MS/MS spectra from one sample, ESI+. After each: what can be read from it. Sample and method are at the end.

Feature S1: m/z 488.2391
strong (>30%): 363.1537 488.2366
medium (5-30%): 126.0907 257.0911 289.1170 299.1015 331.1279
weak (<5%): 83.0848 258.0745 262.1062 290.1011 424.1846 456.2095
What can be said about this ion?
By mass alone: 126.0907 C7H12NO+. Ranked ion formulas (unconfirmed): C25H34N3O7+ (score 0.36, explains 95%). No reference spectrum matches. It comes off at 446 s.

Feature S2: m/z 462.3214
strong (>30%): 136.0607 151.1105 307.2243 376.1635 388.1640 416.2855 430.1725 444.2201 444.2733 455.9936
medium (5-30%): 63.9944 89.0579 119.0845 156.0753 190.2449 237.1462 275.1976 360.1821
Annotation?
Assigned ions: 151.1105 C10H15O+, 136.0607 C4H10NO4+, 119.0845 C9H11+. Tentative composition C27H44NO5+. It comes off at 446 s.

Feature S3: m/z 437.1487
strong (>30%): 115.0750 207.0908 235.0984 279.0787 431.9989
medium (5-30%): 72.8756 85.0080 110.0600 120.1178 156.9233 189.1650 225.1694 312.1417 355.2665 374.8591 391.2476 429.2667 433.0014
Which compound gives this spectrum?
Fragment formulas: 235.0984 C13H16ClN2+, 207.0908 C14H11N2+, 115.0750 C6H11O2+, 110.0600 C6H8NO+. [M+H]+ of C22H21ClN6O2; a weak lead is Losartan carboxylic acid, CCCCc1nc(Cl)c(C(=O)O)n1Cc1ccc(-c2ccccc2-c2nn[nH]n2)cc1 or something close to it. It comes off at 451 s.

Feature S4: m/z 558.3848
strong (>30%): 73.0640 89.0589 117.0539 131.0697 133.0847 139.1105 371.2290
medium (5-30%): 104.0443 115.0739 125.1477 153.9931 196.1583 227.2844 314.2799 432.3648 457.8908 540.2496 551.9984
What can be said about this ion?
Assigned ions: 139.1105 C9H15O+, 133.0847 C6H13O3+, 131.0697 C6H11O3+, 89.0589 C4H9O2+. Tentative composition C26H56NO11+. It comes off at 451 s.
Structure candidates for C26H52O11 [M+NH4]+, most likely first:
CCCCCCCCOCCOCCOCCOCCOCCOCCOCCOCCOCC(=O)O, p=0.35
none of these, p=0.65

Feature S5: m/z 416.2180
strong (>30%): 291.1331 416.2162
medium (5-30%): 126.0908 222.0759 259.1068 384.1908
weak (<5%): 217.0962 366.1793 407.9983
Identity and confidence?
Mass differences fit CH4O to 384.1908. Assigned ions: 384.1908 C21H26N3O4+, 291.1331 C15H19N2O4+. Likely formula C22H29N3O5 ([M+H]+, ion C22H30N3O5+). It comes off at 452 s.

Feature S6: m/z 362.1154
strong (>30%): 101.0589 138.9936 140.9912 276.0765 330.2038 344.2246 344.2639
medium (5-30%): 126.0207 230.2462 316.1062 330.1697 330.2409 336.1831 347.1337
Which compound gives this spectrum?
Main product ions: 138.9936 C7H4ClO+, 101.0589 C5H9O2+. Composition C19H21ClNO4+; not identified further. It comes off at 456 s.

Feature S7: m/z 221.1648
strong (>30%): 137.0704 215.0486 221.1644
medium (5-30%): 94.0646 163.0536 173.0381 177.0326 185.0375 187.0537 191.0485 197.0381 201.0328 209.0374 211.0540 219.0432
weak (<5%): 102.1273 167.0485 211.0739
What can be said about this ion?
Composition C13H21N2O+; not identified further. This scan alone may not settle the call. It comes off at 472 s.

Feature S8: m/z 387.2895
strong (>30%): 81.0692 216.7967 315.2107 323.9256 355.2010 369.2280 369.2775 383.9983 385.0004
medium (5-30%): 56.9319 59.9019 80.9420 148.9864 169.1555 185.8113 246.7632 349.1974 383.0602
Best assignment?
Mass differences fit H2O to 369.2775. Main product ions: 369.2775 C25H37O2+, 81.0692 C6H9+. Composition C25H39O3+; not identified further. It comes off at 472 s.

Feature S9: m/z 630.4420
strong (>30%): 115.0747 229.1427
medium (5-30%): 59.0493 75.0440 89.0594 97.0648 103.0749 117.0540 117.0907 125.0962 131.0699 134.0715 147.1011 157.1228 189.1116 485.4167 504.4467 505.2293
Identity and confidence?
Likely formula C30H60O12 ([M+NH4]+, ion C30H64NO12+). This scan alone may not settle the call. It comes off at 474 s.

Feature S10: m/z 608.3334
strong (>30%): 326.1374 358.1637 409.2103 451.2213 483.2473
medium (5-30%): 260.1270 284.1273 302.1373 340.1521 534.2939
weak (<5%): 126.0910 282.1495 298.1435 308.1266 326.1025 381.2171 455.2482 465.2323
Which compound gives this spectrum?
Ranked ion formulas (unconfirmed): C34H46N3O7+ (score 0.30, explains 86%). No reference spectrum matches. It comes off at 476 s.

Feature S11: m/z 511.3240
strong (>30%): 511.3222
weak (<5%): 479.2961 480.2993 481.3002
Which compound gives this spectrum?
Mass differences fit CH4O to 479.2961. Tentative composition C26H48NaO8+. It comes off at 487 s.

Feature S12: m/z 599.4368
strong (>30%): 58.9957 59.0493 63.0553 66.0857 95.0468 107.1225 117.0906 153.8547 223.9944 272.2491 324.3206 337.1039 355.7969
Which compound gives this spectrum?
Fragment formulas: 117.0906 C6H13O2+, 59.0493 C3H7O+. [M+H]+ of C30H62O11; a weak lead is PPG (10), CC(O)COC(C)COC(C)COC(C)COC(C)COC(C)COC(C)COC(C)COC(C)COC(C)CO or something close to it. It comes off at 494 s.

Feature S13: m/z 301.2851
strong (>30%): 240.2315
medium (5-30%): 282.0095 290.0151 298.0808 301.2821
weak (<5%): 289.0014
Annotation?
Likely formula C17H36N2O2 ([M+H]+, ion C17H37N2O2+). It comes off at 498 s.
Structure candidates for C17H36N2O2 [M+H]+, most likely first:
lauramidopropyl dimethylamine oxide, CCCCCCCCCCCC(=O)NCCC[N+](C)(C)[O-], p=0.40
none of these, p=0.60

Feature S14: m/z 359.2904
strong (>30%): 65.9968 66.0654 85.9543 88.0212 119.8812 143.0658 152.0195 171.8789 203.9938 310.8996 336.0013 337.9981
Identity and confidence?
Tentative composition C19H39N2O4+. This scan alone may not settle the call. It comes off at 504 s.

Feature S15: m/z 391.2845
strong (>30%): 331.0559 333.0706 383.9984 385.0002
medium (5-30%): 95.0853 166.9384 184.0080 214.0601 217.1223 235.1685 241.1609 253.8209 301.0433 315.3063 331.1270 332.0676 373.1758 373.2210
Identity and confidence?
Assigned ions: 235.1685 C15H23O2+, 217.1223 C14H17O2+. Tentative composition C24H39O4+. It comes off at 505 s.

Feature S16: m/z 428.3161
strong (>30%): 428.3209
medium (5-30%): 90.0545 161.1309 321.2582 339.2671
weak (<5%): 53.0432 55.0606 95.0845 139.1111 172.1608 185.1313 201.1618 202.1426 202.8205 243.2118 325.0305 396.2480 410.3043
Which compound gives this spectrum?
Mass differences fit H2O to 410.3043. By mass alone: 139.1111 C9H15O+, 90.0545 C3H8NO2+. No formula scored well. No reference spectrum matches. It comes off at 510 s.

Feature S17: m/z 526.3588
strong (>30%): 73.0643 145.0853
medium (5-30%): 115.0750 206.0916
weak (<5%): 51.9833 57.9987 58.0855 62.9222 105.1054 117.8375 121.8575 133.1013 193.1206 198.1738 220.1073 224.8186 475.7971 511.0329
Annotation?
By mass alone: 145.0853 C7H13O3+, 115.0750 C6H11O2+, 73.0643 C4H9O+. No formula scored well. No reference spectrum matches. It comes off at 516 s.

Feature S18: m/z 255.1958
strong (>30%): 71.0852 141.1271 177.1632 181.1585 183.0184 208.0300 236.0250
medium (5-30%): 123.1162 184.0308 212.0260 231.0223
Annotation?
Composition C15H27O3+; not identified further. This scan alone may not settle the call. It comes off at 536 s.

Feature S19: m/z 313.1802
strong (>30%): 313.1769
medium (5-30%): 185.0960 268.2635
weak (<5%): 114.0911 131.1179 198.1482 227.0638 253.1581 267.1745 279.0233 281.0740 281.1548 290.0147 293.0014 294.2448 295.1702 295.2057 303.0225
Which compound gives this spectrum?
Mass differences fit CH2O2 to 267.1745, C2H4O2 to 253.1581. Tentative composition C20H25O3+. It comes off at 540 s.

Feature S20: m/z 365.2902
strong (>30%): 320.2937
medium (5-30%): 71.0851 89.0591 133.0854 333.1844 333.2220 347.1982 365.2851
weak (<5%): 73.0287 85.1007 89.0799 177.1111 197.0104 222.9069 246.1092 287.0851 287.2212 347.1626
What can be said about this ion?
Main product ions: 133.0854 C6H13O3+, 89.0591 C4H9O2+, 71.0851 C5H11+. Tentative composition C19H41O6+. It comes off at 543 s.

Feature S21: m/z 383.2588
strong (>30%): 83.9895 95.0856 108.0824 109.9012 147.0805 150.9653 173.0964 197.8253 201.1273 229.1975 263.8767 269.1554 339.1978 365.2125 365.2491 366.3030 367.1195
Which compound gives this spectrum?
Main product ions: 201.1273 C14H17O+, 173.0964 C12H13O+, 147.0805 C10H11O+. Tentative composition C25H35O3+. It comes off at 547 s.

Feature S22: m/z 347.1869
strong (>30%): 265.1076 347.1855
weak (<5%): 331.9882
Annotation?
Likely formula C21H22N4O ([M+H]+, ion C21H23N4O+). It comes off at 558 s.

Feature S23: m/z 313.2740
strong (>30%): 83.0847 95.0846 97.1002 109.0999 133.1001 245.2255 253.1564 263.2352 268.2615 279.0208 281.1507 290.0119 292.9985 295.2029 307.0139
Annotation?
Fragments: 263.2352 C18H31O+, 245.2255 C18H29+, 97.1002 C7H13+, 95.0846 C7H11+. Likely formula C19H36O3 ([M+H]+, ion C19H37O3+). It comes off at 559 s.

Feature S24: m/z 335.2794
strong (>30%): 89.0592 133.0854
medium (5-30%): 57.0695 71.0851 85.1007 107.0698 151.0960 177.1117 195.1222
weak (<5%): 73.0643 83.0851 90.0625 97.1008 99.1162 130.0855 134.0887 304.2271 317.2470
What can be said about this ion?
Assigned ions: 195.1222 C8H19O5+, 85.1007 C6H13+, 71.0851 C5H11+. [M+H]+ of C18H38O5; a weak lead is 2-[2-[2-(2-decoxyethoxy)ethoxy]ethoxy]ethanol, CCCCCCCCCCOCCOCCOCCOCCO or something close to it. It comes off at 568 s.
Structure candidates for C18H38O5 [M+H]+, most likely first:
2-[2-[2-(2-decoxyethoxy)ethoxy]ethoxy]ethanol, CCCCCCCCCCOCCOCCOCCOCCO, p=0.54
2-[2-[2-[2-(3-methylnonoxy)ethoxy]ethoxy]ethoxy]ethanol, CCCCCCC(C)CCOCCOCCOCCOCCO, p=0.06
2-[2-[2-[2-(2-methylnonoxy)ethoxy]ethoxy]ethoxy]ethanol, CCCCCCCC(C)COCCOCCOCCOCCO, p=0.03
none of these, p=0.37

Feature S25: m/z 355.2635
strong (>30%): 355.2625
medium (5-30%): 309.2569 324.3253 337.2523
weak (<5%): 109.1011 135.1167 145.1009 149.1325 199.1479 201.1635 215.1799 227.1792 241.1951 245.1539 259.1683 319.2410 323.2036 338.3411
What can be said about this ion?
Mass differences fit H2O to 337.2523, CH2O2 to 309.2569. Fragments: 337.2523 C24H33O+, 309.2569 C23H33+, 145.1009 C11H13+. Likely formula C24H38O4 ([M+H-2H2O]+, ion C24H35O2+). It comes off at 571 s.

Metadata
Source given for the study: environmental samples
Instrument: LTQ Orbitrap Elite
Study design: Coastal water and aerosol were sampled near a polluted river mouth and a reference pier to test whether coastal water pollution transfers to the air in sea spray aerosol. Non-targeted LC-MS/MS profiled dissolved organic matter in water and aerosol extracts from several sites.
Material: seawater or river water
Method: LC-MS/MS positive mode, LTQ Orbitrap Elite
Latitude and longitude as deposited: 32.55 N, 117.08 W
Setting: river water (Tijuana River)
Extract: PPL solid-phase extraction
Site: Tijuana River
Project: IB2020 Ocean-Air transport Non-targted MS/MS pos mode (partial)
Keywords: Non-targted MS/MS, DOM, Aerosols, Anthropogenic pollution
